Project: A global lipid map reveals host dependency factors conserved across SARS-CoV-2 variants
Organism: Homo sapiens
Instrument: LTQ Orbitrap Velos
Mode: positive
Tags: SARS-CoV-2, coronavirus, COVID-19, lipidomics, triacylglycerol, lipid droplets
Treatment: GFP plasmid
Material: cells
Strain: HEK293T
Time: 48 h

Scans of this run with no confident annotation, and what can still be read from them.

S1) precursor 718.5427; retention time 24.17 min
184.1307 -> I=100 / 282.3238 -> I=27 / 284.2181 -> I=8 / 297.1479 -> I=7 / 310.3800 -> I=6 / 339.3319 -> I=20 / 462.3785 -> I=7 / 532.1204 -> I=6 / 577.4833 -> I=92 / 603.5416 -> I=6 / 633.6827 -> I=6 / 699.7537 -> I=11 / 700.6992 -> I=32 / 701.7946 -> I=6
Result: Ion formula probably C39H77NO8P+. A better scan would help confirm this.

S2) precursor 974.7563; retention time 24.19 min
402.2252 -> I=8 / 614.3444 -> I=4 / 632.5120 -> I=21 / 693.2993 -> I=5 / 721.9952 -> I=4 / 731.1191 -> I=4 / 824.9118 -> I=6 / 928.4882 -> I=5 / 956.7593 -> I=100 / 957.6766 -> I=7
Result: Ion formula probably C54H104NO13+. A better scan would help confirm this.

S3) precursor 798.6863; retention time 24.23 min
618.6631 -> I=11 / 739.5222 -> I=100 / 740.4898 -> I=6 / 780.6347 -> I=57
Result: Ion formula probably C47H92NO8+. A better scan would help confirm this. Much of the strong signal is not assigned to this ion.

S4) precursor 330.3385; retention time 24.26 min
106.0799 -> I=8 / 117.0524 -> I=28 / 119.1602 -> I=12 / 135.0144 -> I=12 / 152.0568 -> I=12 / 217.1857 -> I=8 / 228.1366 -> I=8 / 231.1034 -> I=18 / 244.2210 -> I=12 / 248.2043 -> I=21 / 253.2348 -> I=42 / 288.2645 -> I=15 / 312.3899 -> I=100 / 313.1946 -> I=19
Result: Ion formula probably C20H44NO2+. Much of the strong signal is not assigned to this ion.

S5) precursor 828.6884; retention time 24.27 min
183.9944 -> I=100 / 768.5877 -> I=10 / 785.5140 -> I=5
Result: Ion formula probably C48H95NO7P+. A better scan would help confirm this.

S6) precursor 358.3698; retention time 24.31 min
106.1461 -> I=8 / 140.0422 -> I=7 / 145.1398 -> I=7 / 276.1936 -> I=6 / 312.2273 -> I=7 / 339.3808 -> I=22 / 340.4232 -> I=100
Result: Ion formula C22H48NO2+; adduct and structure open. Much of the strong signal is not assigned to this ion.

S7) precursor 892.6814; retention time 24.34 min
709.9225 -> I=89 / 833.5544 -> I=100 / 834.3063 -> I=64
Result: Ion formula C50H96NNaO8P+; adduct and structure open. A better scan would help confirm this. Much of the strong signal is not assigned to this ion.

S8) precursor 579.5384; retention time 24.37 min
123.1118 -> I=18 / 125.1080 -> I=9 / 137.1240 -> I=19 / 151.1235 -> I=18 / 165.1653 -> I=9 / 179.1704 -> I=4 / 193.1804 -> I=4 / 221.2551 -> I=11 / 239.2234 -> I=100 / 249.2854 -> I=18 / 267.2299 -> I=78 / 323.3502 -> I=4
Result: Ion formula C37H71O4+; adduct and structure open. A better scan would help confirm this.

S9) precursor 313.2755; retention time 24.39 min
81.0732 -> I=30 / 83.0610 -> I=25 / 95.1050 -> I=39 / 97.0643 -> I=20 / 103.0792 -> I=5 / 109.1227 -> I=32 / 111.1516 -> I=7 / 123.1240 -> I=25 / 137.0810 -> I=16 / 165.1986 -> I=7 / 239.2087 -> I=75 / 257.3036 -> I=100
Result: Ion formula probably C19H37O3+. A better scan would help confirm this. Much of the strong signal is not assigned to this ion.

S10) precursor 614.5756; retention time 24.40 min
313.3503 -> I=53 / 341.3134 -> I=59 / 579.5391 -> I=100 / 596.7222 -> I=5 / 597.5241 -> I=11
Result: Likely formula C37H72O5 ([M+NH4]+, ion C37H76NO5+).

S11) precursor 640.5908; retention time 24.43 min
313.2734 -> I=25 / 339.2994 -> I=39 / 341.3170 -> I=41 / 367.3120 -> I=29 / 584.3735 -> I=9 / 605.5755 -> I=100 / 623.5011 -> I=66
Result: Ion formula C39H78NO5+; adduct and structure open. A better scan would help confirm this.

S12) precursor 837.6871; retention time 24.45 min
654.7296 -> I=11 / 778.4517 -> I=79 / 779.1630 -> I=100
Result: Ion formula probably C47H95N2NaO6P+. A better scan would help confirm this. Much of the strong signal is not assigned to this ion.

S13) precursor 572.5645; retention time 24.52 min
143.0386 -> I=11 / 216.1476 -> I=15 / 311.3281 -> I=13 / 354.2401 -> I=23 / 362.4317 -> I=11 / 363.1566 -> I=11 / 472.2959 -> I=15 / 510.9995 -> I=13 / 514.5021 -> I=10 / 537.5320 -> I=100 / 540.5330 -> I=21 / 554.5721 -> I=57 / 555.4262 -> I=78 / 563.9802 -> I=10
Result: Ion formula probably C35H74NO4+. A better scan would help confirm this.

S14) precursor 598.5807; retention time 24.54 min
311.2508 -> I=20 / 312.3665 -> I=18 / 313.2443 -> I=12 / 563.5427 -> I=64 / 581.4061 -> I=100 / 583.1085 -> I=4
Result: Ion formula probably C37H76NO4+. A better scan would help confirm this. Much of the strong signal is not assigned to this ion.

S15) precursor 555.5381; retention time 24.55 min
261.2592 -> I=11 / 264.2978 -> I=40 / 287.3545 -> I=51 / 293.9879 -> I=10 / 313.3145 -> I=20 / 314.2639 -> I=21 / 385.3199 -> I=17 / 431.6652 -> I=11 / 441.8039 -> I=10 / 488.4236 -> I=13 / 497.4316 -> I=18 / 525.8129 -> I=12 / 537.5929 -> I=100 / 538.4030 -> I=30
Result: Ion formula probably C35H71O4+. This ion alone may not settle the call. Much of the strong signal is not assigned to this ion.

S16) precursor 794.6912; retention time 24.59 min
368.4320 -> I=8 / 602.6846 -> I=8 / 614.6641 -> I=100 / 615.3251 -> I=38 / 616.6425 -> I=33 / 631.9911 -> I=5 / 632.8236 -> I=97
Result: A weak lead: HexCer 42:1;O2, C48H93NO8, [M+H-H2O]+. Much of the strong signal is not assigned to this ion.

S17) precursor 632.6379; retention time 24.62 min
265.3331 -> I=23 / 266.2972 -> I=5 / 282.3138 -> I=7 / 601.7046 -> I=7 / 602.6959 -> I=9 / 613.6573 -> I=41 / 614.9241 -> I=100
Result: Ion formula C42H82NO2+; adduct and structure open. A better scan would help confirm this. Much of the strong signal is not assigned to this ion.

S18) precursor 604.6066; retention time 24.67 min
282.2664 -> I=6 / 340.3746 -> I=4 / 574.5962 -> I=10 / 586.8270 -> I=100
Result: Ion formula C40H78NO2+; adduct and structure open. A better scan would help confirm this. Much of the strong signal is not assigned to this ion.

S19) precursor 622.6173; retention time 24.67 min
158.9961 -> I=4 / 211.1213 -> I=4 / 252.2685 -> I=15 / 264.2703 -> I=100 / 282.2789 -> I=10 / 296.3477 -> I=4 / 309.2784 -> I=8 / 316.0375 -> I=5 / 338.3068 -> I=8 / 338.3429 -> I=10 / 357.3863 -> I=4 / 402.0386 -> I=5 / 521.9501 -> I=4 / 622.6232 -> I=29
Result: Probably Cer 40:1;O2, C40H79NO3, as [M+H]+. A better scan would help confirm this.
Annotated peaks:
m/z 622.6232 precursor
m/z 338.3429 C22H44NO+
m/z 338.3068 C21H40NO2+
m/z 264.2703 C18H34N+

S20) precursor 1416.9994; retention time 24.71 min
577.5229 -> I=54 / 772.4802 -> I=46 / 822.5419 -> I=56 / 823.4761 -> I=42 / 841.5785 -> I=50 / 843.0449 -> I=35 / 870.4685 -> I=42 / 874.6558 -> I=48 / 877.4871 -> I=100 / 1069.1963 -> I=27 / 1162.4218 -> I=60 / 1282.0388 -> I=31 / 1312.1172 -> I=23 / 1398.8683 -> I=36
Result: Ion formula probably C77H144NO17P2+. Much of the strong signal is not assigned to this ion.

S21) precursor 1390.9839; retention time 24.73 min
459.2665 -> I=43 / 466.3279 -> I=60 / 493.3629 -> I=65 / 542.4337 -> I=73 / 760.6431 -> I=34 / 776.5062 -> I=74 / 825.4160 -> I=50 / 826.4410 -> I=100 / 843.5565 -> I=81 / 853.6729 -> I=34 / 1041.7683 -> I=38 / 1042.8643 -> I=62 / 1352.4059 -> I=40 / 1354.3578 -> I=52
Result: Ion formula probably C75H142NO17P2+. A better scan would help confirm this.

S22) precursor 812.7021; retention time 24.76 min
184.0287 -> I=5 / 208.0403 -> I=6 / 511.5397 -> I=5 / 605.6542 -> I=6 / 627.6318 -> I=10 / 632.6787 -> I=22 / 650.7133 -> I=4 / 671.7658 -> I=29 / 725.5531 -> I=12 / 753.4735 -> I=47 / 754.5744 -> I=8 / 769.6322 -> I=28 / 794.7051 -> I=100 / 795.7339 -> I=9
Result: Ion formula probably C48H94NO8+. Much of the strong signal is not assigned to this ion.

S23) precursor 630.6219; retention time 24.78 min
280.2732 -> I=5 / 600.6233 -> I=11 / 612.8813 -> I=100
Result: Reads as inorganic or metal-containing ion.

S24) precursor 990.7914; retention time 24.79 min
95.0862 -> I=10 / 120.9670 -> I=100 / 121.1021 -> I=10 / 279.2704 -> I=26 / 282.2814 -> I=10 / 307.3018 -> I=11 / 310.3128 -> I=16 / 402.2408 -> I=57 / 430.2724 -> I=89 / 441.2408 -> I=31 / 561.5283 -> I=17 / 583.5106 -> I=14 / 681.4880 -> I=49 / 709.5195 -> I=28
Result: Small ions: 121.1021 C9H13+, 95.0862 C7H11+.

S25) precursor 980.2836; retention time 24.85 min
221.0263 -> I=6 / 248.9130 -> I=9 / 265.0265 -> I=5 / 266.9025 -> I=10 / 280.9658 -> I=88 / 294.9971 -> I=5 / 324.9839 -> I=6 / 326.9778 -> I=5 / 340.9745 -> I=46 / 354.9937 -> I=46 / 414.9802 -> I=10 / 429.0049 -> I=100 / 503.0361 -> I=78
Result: Reads as siloxane background ion. A better scan would help confirm this.

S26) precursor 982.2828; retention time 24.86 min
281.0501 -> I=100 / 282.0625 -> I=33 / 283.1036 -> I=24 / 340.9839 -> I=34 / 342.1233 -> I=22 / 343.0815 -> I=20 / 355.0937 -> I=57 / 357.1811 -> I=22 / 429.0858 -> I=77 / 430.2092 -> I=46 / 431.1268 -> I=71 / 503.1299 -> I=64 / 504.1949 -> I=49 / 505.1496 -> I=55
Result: Reads as siloxane background ion. A better scan would help confirm this.

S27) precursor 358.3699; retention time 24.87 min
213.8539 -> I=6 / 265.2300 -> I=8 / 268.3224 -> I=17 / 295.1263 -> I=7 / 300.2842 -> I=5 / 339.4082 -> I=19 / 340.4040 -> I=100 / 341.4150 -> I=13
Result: Ion formula probably C22H48NO2+.

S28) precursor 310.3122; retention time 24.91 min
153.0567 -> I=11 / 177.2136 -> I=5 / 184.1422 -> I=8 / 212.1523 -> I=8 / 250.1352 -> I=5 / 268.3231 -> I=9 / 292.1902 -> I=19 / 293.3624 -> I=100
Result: Ion formula C20H40NO+; adduct and structure open. A better scan would help confirm this. Much of the strong signal is not assigned to this ion.

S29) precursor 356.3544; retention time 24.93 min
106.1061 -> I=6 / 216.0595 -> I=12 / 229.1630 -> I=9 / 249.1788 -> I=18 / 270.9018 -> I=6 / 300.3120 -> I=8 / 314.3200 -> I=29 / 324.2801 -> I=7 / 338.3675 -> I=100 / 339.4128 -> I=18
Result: Ion formula C22H46NO2+; adduct and structure open. Much of the strong signal is not assigned to this ion.
